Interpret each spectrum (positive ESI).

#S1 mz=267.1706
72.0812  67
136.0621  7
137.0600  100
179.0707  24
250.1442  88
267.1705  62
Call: [M+H]+ of C14H22N2O3; a weak lead is COc1cc(CCC(=O)NCCCCN)ccc1O or something close to it. RT 83 s.
Peak formulas, by exact mass: m/z 72.0812 C4H10N+; m/z 137.0600 C8H9O2+; m/z 179.0707 C10H11O3+ (loss of C4H12N2); m/z 250.1442 C14H20NO3+ (loss of NH3); m/z 267.1705 precursor
Chance of each structure for C14H22N2O3 [M+H]+: COc1cc(CCC(=O)NCCCCN)ccc1O: 0.45; none of these: 0.55

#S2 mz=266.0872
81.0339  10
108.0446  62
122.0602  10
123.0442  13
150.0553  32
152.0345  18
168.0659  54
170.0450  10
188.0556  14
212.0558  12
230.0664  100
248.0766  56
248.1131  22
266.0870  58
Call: C9H16NO8+; most likely C9H15NO8 as [M+H]+. No structure assigned. RT 86 s.
Peak formulas, by exact mass: m/z 81.0339 C5H5O+; m/z 108.0446 C6H6NO+; m/z 122.0602 C7H8NO+; m/z 123.0442 C7H7O2+; m/z 150.0553 C8H8NO2+; m/z 152.0345 C7H6NO3+; m/z 168.0659 C8H10NO3+ (loss of CH6O5); m/z 170.0450 C7H8NO4+ (loss of C2H8O4); m/z 188.0556 C7H10NO5+ (loss of C2H6O3); m/z 212.0558 C9H10NO5+ (loss of 3 H2O); m/z 230.0664 C9H12NO6+ (loss of 2 H2O); m/z 248.0766 C9H14NO7+ (loss of H2O); m/z 266.0870 precursor

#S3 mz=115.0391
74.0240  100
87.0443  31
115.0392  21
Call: C5H7O3+; most likely C5H6O3 as [M+H]+. No structure assigned. Some main peaks are unassigned, so the spectrum may be mixed. RT 86 s.

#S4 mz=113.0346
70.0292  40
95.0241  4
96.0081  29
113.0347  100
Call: [M+H]+ of C4H4N2O2, probably Uracil, O=c1cc[nH]c(=O)[nH]1. Class: Diazines. RT 102 s.
Peak formulas, by exact mass: m/z 70.0292 C3H4NO+ (loss of HNCO); m/z 95.0241 C4H3N2O+ (loss of H2O); m/z 96.0081 C4H2NO2+ (loss of NH3); m/z 113.0347 precursor
Chance of each structure for C4H4N2O2 [M+H]+: Uracil, O=c1cc[nH]c(=O)[nH]1: 0.79; none of these: 0.21

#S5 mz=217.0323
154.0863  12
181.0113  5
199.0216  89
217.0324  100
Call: [M+Na]+ of C6H10O7; a weak lead is 2,3,4,5-tetrahydroxy-6-oxohexanoic acid, O=CC(O)C(O)C(O)C(O)C(=O)O or something close to it. RT 102 s.
Peak formulas, by exact mass: m/z 199.0216 C6H8NaO6+ (loss of H2O); m/z 217.0324 precursor
Chance of each structure for C6H10O7 [M+Na]+: 2,3,4,5-tetrahydroxy-6-oxohexanoic acid, O=CC(O)C(O)C(O)C(O)C(=O)O: 0.59; Glucuronic acid, O=C(O)C1OC(O)C(O)C(O)C1O: 0.15; none of these: 0.26

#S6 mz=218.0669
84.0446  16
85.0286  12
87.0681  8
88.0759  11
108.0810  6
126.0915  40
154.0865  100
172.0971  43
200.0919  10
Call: Ion formula C8H12NO6+; adduct and structure open. This scan alone may not settle the call. RT 102 s.

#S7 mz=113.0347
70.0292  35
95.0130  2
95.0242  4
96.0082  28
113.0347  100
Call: [M+H]+ of C4H4N2O2, probably Uracil, O=c1cc[nH]c(=O)[nH]1. RT 127 s.
Peak formulas, by exact mass: m/z 70.0292 C3H4NO+ (loss of HNCO); m/z 95.0242 C4H3N2O+ (loss of H2O); m/z 96.0082 C4H2NO2+ (loss of NH3); m/z 113.0347 precursor
Chance of each structure for C4H4N2O2 [M+H]+: Uracil, O=c1cc[nH]c(=O)[nH]1: 0.79; none of these: 0.21

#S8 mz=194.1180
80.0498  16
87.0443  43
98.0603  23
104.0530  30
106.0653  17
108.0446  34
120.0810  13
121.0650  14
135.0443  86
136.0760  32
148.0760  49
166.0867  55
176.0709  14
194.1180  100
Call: C11H16NO2+; most likely C11H15NO2 as [M+H]+. No structure assigned. RT 131 s.
Peak formulas, by exact mass: m/z 80.0498 C5H6N+; m/z 87.0443 C4H7O2+; m/z 98.0603 C5H8NO+ (loss of C6H8O); m/z 106.0653 C7H8N+ (loss of C4H8O2); m/z 108.0446 C6H6NO+ (loss of C5H10O); m/z 120.0810 C8H10N+ (loss of C3H6O2); m/z 121.0650 C8H9O+ (loss of C3H7NO); m/z 135.0443 C8H7O2+ (loss of C3H9N); m/z 136.0760 C8H10NO+ (loss of C3H6O); m/z 148.0760 C9H10NO+ (loss of C2H6O); m/z 166.0867 C9H12NO2+ (loss of C2H4); m/z 194.1180 precursor
Chance of each structure: isoproterenol, CC(C)NCC(O)c1ccc(O)c(O)c1 as [M+H-H2O]+: 0.05; 2-phenyl-2-(propylamino)acetic acid, CCCNC(C(=O)O)c1ccccc1 as [M+H]+: 0.05; 2-phenyl-2-(propan-2-ylamino)acetic acid, CC(C)NC(C(=O)O)c1ccccc1 as [M+H]+: 0.03; none of these: 0.87

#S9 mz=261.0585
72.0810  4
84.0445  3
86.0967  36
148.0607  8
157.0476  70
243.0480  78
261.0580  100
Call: Losses from the precursor: H2O to 243.0480. RT 132 s.

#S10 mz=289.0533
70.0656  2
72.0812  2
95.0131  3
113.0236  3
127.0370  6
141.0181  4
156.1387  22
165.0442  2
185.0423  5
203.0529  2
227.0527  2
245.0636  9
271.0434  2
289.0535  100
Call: C9H14NaO9+; most likely C9H14O9 as [M+Na]+. No structure assigned. This scan alone may not settle the call. RT 137 s.
Peak formulas, by exact mass: m/z 95.0131 C5H3O2+; m/z 113.0236 C5H5O3+; m/z 127.0370 C4H8NaO3+; m/z 141.0181 C6H5O4+; m/z 185.0423 C6H10NaO5+; m/z 203.0529 C6H12NaO6+ (loss of C3H2O3); m/z 227.0527 C8H12NaO6+ (loss of CH2O3); m/z 245.0636 C8H14NaO7+ (loss of CO2); m/z 271.0434 C9H12NaO8+ (loss of H2O); m/z 289.0535 precursor
Chance of each structure for C9H14O9 [M+Na]+: O=C(O)CC(=O)OCC1OC(O)C(O)C(O)C1O: 0.37; O=CC(O)C(O)C(O)C(O)COC(=O)CC(=O)O: 0.04; 3-oxo-3-(2,3,4,5,6-pentahydroxycyclohexyl)oxypropanoic acid, O=C(O)CC(=O)OC1C(O)C(O)C(O)C(O)C1O: 0.03; none of these: 0.56

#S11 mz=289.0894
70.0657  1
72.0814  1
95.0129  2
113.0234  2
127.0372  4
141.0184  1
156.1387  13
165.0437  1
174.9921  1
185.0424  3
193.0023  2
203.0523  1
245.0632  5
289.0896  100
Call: Tentative composition C10H18NaO8+. This scan alone may not settle the call. RT 137 s.
Peak formulas, by exact mass: m/z 95.0129 C5H3O2+; m/z 113.0234 C5H5O3+; m/z 127.0372 C4H8NaO3+; m/z 141.0184 C6H5O4+; m/z 185.0424 C6H10NaO5+; m/z 203.0523 C6H12NaO6+ (loss of C4H6O2); m/z 245.0632 C8H14NaO7+ (loss of C2H4O); m/z 289.0896 precursor

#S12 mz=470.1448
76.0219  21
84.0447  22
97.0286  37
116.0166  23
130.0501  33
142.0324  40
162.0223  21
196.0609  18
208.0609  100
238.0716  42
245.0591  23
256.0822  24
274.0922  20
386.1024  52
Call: C16H28N3O11S+; most likely C16H27N3O11S as [M+H]+. No structure assigned. RT 156 s.
Peak formulas, by exact mass: m/z 76.0219 C2H6NS+; m/z 84.0447 C4H6NO+; m/z 97.0286 C5H5O2+; m/z 116.0166 C4H6NOS+; m/z 130.0501 C5H8NO3+; m/z 142.0324 C6H8NOS+; m/z 162.0223 C5H8NO3S+; m/z 196.0609 C9H10NO4+; m/z 208.0609 C10H10NO4+; m/z 238.0716 C11H12NO5+; m/z 245.0591 C9H13N2O4S+; m/z 256.0822 C11H14NO6+; m/z 274.0922 C11H16NO7+; m/z 386.1024 C15H20N3O7S+ (loss of CH8O4)
Chance of each structure for C16H27N3O11S [M+H]+: O=C(O)CNC(=O)C(CS)NC(=O)CCC(NCC(=O)C(O)C(O)C(O)CO)C(=O)O (in silico): 0.07; O=CC(NC(CCC(=O)NC(CS)C(=O)NCC(=O)O)C(=O)O)C(O)C(O)C(O)CO (in silico): 0.06; none of these: 0.87

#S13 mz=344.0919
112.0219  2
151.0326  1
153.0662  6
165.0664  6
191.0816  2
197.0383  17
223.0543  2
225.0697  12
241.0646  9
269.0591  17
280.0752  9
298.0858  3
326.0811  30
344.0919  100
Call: C13H18N3O6S+; most likely C13H17N3O6S as [M+H]+. No structure assigned. RT 156 s.
Peak formulas, by exact mass: m/z 112.0219 C5H6NS+; m/z 151.0326 C7H7N2S+; m/z 153.0662 C7H9N2O2+; m/z 165.0664 C8H9N2O2+; m/z 191.0816 C10H11N2O2+; m/z 197.0383 C8H9N2O2S+; m/z 223.0543 C10H11N2O2S+; m/z 225.0697 C10H13N2O2S+; m/z 241.0646 C10H13N2O3S+; m/z 269.0591 C11H13N2O4S+ (loss of C2H5NO2); m/z 280.0752 C12H14N3O3S+ (loss of CH2O2 + H2O); m/z 298.0858 C12H16N3O4S+ (loss of CH2O2); m/z 326.0811 C13H16N3O5S+ (loss of H2O); m/z 344.0919 precursor

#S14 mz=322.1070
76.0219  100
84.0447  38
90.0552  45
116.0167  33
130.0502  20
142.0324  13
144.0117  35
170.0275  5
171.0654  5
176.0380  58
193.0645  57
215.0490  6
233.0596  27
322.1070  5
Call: [M+H]+ of C11H19N3O6S; a weak lead is COC(=O)CNC(=O)C(CS)NC(=O)CCC(N)C(=O)O or something close to it. RT 156 s.
Peak formulas, by exact mass: m/z 76.0219 C2H6NS+; m/z 84.0447 C4H6NO+; m/z 90.0552 C3H8NO2+; m/z 116.0167 C4H6NOS+; m/z 130.0502 C5H8NO3+; m/z 142.0324 C6H8NOS+; m/z 144.0117 C5H6NO2S+; m/z 170.0275 C7H8NO2S+; m/z 171.0654 C8H11O4+; m/z 176.0380 C6H10NO3S+; m/z 193.0645 C6H13N2O3S+; m/z 215.0490 C8H11N2O3S+; m/z 233.0596 C8H13N2O4S+ (loss of C3H7NO2); m/z 322.1070 precursor
Chance of each structure for C11H19N3O6S [M+H]+: COC(=O)CNC(=O)C(CS)NC(=O)CCC(N)C(=O)O: 0.63; none of these: 0.37

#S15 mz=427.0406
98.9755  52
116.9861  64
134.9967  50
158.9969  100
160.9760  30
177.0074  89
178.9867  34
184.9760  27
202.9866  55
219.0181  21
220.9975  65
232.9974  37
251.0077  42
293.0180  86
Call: Losses from the precursor: C6H8O6 to 251.0077. Tentative formulas, best first: C11H15N4O12S+ 0.12. RT 157 s.

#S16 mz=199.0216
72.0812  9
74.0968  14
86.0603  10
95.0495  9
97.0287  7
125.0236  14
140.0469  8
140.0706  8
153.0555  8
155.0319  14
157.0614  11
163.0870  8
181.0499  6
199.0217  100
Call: Losses from the precursor: CO2 to 155.0319. By mass alone: 97.0287 C5H5O2+. RT 158 s.

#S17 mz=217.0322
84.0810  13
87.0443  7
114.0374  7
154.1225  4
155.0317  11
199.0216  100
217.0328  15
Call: Losses from the precursor: H2O to 199.0216. By mass alone: 87.0443 C4H7O2+. RT 163 s.

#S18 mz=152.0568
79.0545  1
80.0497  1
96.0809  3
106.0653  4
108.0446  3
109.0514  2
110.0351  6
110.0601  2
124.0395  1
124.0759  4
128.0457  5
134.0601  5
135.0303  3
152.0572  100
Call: Ion formula C5H6N5O+; adduct and structure open. RT 164 s.

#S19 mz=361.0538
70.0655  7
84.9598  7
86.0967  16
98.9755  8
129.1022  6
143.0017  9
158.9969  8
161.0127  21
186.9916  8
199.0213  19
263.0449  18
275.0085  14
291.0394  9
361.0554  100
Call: By mass alone: 86.0967 C5H12N+, 70.0655 C4H8N+. RT 165 s.

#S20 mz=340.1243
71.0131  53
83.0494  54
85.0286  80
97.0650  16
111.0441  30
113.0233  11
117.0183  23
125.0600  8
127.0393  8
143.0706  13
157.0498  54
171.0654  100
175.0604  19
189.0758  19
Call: C12H22NO10+; most likely C12H18O10 as [M+NH4]+. No structure assigned. RT 165 s.
Peak formulas, by exact mass: m/z 71.0131 C3H3O2+; m/z 83.0494 C5H7O+; m/z 85.0286 C4H5O2+; m/z 97.0650 C6H9O+; m/z 111.0441 C6H7O2+; m/z 113.0233 C5H5O3+; m/z 117.0183 C4H5O4+; m/z 125.0600 C7H9O2+; m/z 127.0393 C6H7O3+; m/z 143.0706 C7H11O3+; m/z 157.0498 C7H9O4+; m/z 171.0654 C8H11O4+; m/z 175.0604 C7H11O5+; m/z 189.0758 C8H13O5+
Chance of each structure for C12H18O10 [M+NH4]+: Lepidimoic acid, CC1OC(O)C(OC2OC(C(=O)O)=CC(O)C2O)C(O)C1O: 0.17; CC(O)C(O)C(O)C(C=O)OC1OC(C(=O)O)=CC(O)C1O: 0.03; none of these: 0.80

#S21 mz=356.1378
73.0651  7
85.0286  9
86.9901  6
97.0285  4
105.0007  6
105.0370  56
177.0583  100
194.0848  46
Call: Losses from the precursor: C6H10O5 to 194.0848. Tentative formulas, best first: C13H26NO8S+ 0.89. Under C13H26NO8S+: peaks explained: 194.0848 C7H16NO3S+, 177.0583 C7H13O3S+, 105.0370 C4H9OS+, 105.0007 C3H5O2S+, 97.0285 C5H5O2+, 86.9901 C3H3OS+, 85.0286 C4H5O2+, 73.0651 C4H9O+. RT 166 s.

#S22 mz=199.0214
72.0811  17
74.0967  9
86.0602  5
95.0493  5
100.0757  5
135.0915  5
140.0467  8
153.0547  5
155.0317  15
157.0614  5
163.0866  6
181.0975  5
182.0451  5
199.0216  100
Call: Losses from the precursor: CO2 to 155.0317. RT 168 s.

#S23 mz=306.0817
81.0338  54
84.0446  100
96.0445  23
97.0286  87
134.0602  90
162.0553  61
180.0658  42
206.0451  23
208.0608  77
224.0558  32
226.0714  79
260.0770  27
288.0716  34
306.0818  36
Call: Tentative composition C10H13N5NaO5+. Another ion of the same compound would help confirm this. RT 171 s.
Peak formulas, by exact mass: m/z 81.0338 C5H5O+; m/z 84.0446 C4H6NO+; m/z 96.0445 C5H6NO+; m/z 97.0286 C5H5O2+; m/z 134.0602 C8H8NO+; m/z 260.0770 C9H11N5NaO3+ (loss of CH2O2); m/z 288.0716 C10H11N5NaO4+ (loss of H2O); m/z 306.0818 precursor

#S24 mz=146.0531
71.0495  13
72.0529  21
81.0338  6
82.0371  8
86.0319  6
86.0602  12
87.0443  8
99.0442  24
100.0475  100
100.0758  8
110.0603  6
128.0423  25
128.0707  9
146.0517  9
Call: Ion formula C6H9O4+; adduct and structure open. The selected precursor is its M+1 isotope peak. RT 174 s.

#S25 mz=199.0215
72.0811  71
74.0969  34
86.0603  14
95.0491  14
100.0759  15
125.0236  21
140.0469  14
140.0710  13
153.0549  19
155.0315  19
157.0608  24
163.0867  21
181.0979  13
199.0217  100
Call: Losses from the precursor: CO2 to 155.0315. RT 176 s.

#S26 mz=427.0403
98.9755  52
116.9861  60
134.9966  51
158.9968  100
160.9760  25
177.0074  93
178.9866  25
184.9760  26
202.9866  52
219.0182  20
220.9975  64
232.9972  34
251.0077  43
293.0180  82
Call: Losses from the precursor: C6H8O6 to 251.0077. Tentative formulas, best first: C11H15N4O12S+ 0.23. RT 178 s.

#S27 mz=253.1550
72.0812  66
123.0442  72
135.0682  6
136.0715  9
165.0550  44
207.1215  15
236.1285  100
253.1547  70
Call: [M+H]+ of C13H20N2O3, probably N-(4-aminobutyl)-3-(3,4-dihydroxyphenyl)propanimidic acid, NCCCCNC(=O)CCc1ccc(O)c(O)c1. RT 180 s.
Peak formulas, by exact mass: m/z 72.0812 C4H10N+ (piece *CCCCN); m/z 123.0442 C7H7O2+ (piece *Cc1ccc(O)c(O)c1); m/z 165.0550 C9H9O3+ (piece *C(=O)CCc1ccc(O)c(O)c1); m/z 236.1285 C13H18NO3+ (loss of NH3); m/z 253.1547 precursor
Chance of each structure for C13H20N2O3 [M+H]+: N-(4-aminobutyl)-3-(3,4-dihydroxyphenyl)propanimidic acid, NCCCCNC(=O)CCc1ccc(O)c(O)c1: 0.75; none of these: 0.25

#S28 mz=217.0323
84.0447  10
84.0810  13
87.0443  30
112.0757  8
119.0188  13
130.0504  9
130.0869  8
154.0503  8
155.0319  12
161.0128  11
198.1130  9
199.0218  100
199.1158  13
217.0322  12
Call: Losses from the precursor: H2O to 199.0218. By mass alone: 87.0443 C4H7O2+. RT 181 s.

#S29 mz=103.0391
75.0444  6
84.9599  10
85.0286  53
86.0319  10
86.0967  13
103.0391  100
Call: Losses from the precursor: H2O to 85.0286, CO to 75.0444. By mass alone: 85.0286 C4H5O2+, 75.0444 C3H7O2+. RT 184 s.

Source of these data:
Species: Solanum lycopersicum
Instrument: Q Exactive
Study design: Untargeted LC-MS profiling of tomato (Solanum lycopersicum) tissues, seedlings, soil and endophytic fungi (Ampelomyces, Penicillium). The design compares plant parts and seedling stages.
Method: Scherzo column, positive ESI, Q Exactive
Extract: methanol-water (1:1)
Material: Core
Project: Tomato Endophyte Positive Mode
Tags: Tomato, Endophyte
